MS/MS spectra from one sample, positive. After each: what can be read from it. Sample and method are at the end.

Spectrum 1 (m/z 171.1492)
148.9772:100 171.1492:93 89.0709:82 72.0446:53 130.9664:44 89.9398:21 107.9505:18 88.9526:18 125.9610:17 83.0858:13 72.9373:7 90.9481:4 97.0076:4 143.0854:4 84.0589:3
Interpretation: Tentative composition C9H19N2O+. tR 4.3 min.

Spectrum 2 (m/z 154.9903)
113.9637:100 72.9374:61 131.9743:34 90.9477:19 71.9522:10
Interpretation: Reads as inorganic or metal-containing ion. tR 4.2 min.

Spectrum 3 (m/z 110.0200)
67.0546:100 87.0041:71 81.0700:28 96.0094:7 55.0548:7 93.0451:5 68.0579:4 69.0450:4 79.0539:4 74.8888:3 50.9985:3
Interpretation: Reads as magnesium adduct ion (MgC2H4N3O+). A better scan would help confirm this. tR 4.1 min.

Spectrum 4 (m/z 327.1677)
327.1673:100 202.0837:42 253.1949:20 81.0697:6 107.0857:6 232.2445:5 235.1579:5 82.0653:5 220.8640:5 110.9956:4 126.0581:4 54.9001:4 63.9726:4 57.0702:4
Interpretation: Tentative composition C17H24N2NaO3+. tR 3.9 min.
Fragment ions: 327.1673 precursor; 235.1579 C14H21NO2+•; 202.0837 C10H13NNaO2+; 107.0857 C8H11+; 82.0653 C5H8N+; 81.0697 C6H9+; 57.0702 C4H9+

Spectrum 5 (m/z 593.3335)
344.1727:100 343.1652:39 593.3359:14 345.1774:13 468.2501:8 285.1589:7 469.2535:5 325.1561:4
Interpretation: Likely formula C33H44N4O6 ([M+H]+, ion C33H45N4O6+). tR 3.9 min.
Ranked candidates for C33H44N4O6 [M+H]+: CCC1=C(C)C(Cc2[nH]c(C=C3N=C(CC4NC(=O)C(C)C4CC)C(C)=C3CCC(=O)O)c(CCC(=O)O)c2C)NC1=O (in silico) 0.16; something else 0.84
Fragment ions: 593.3359 precursor; 468.2501 C26H34N3O5+; 344.1727 C19H24N2O4+•; 343.1652 C19H23N2O4+; 325.1561 C19H21N2O3+; 285.1589 C17H21N2O2+

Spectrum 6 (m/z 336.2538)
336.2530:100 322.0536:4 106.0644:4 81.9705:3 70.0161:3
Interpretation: Likely formula C20H33NO3 ([M+H]+, ion C20H34NO3+). tR 4.0 min.

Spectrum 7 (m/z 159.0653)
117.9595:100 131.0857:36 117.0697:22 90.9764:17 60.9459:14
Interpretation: Tentative composition C7H11O4+. A better scan would help confirm this. tR 4.0 min.

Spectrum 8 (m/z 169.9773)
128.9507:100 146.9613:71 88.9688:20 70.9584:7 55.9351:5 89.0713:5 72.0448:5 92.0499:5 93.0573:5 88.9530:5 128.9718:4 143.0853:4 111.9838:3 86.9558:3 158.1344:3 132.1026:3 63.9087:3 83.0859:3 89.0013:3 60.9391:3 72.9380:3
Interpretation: Reads as inorganic or metal-containing ion. tR 4.1 min.

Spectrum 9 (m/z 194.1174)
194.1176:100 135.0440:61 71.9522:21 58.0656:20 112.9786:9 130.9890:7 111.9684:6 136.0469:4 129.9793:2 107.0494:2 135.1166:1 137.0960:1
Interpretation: Likely formula C11H16NO2 ([M]+, ion C11H16NO2+). tR 3.9 min.
Ranked candidates for C11H16NO2 [M]+: (4-carboxyphenyl)methyl-trimethylazanium, C[N+](C)(C)Cc1ccc(C(=O)O)cc1 0.48; (3-carboxyphenyl)methyl-trimethylazanium, C[N+](C)(C)Cc1cccc(C(=O)O)c1 0.03; something else 0.49
Fragment ions: 194.1176 precursor; 135.0440 C8H7O2+ loss of C3H9N; 58.0656 C3H8N+

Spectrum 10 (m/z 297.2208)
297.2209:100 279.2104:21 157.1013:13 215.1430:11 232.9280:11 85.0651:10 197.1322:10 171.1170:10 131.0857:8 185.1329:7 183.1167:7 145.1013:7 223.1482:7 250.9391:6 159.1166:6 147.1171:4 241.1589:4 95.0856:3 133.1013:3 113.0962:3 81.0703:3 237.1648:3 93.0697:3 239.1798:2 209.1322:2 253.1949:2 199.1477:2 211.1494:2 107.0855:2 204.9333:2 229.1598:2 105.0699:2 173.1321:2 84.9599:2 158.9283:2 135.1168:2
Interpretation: Tentative composition C21H29O+. A better scan would help confirm this. tR 4.0 min.
Fragment ions: 297.2209 precursor; 279.2104 C21H27+ loss of H2O; 253.1949 C19H25+ loss of C2H4O; 241.1589 C17H21O+ loss of C4H8; 239.1798 C18H23+ loss of C3H6O; 237.1648 C18H21+ loss of C3H8O; 229.1598 C16H21O+ loss of C5H8; 223.1482 C17H19+ loss of C4H10O; 215.1430 C15H19O+ loss of C6H10; 209.1322 C16H17+ loss of C5H12O; 199.1477 C15H19+ loss of C6H10O; 197.1322 C15H17+; 185.1329 C14H17+; 183.1167 C14H15+; 173.1321 C13H17+; 171.1170 C13H15+; 159.1166 C12H15+; 157.1013 C12H13+; 147.1171 C11H15+; 145.1013 C11H13+; 135.1168 C10H15+; 133.1013 C10H13+; 131.0857 C10H11+; 113.0962 C7H13O+; 107.0855 C8H11+; 105.0699 C8H9+; 95.0856 C7H11+; 93.0697 C7H9+; 85.0651 C5H9O+; 81.0703 C6H9+

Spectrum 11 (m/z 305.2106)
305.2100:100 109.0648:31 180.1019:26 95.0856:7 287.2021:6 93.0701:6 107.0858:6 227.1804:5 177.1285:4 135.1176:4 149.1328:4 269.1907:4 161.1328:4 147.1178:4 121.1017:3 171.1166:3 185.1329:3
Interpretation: Likely formula C19H28O3 ([M+H]+, ion C19H29O3+). tR 3.9 min.
Ranked candidates for C19H28O3 [M+H]+: CC12CCC(=O)C=C1CCC1C2CCC2(C)C1CCC2(O)O 0.07; CC1=CC(=O)CC2C1(C)CCC1CC(CC(=O)O)CCC12C 0.05; CC12CCC3C(CCC4=CC(=O)CCC43C)C1C(O)(O)CC2 0.03; something else 0.85
Fragment ions: 305.2100 precursor; 269.1907 C19H25O+ loss of 2 H2O; 227.1804 C17H23+ loss of C2H6O3; 185.1329 C14H17+; 171.1166 C13H15+; 161.1328 C12H17+; 149.1328 C11H17+; 147.1178 C11H15+; 135.1176 C10H15+; 121.1017 C9H13+; 109.0648 C7H9O+; 107.0858 C8H11+; 95.0856 C7H11+; 93.0701 C7H9+

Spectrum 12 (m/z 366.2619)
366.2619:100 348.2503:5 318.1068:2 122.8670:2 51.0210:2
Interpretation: Tentative composition C19H37NNaO4+. tR 3.9 min.
Fragment ions: 366.2619 precursor; 348.2503 C19H35NNaO3+ loss of H2O

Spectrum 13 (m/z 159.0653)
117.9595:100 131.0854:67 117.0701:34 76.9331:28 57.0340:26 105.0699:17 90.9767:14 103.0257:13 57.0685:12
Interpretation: Tentative composition C7H11O4+. A better scan would help confirm this. tR 4.3 min.

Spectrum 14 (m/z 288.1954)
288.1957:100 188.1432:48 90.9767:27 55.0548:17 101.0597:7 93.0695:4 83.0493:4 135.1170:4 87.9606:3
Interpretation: Tentative composition C18H26NO2+. A better scan would help confirm this. tR 3.9 min.
Fragment ions: 288.1957 precursor; 188.1432 C13H18N+; 135.1170 C10H15+; 101.0597 C5H9O2+; 93.0695 C7H9+; 83.0493 C5H7O+; 55.0548 C4H7+

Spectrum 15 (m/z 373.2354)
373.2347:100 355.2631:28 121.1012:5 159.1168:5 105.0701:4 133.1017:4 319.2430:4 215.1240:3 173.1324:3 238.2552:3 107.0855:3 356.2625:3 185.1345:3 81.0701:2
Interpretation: Tentative composition C21H34NaO4+. tR 4.1 min.

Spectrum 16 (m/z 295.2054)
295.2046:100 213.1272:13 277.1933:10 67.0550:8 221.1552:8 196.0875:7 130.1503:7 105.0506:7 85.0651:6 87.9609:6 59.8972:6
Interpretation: Composition C21H27O+; not identified further. A better scan would help confirm this. tR 4.1 min.

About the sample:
Organism or sample type: Rattus
MS platform: Q Exactive
Preparation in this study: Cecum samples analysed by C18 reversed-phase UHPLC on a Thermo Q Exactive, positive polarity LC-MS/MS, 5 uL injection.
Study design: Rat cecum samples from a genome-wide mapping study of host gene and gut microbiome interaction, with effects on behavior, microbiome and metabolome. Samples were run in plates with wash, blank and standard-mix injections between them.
Material: cecum
Method: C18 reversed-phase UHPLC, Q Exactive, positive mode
Data set: SEED - Rat Cecum
Accession: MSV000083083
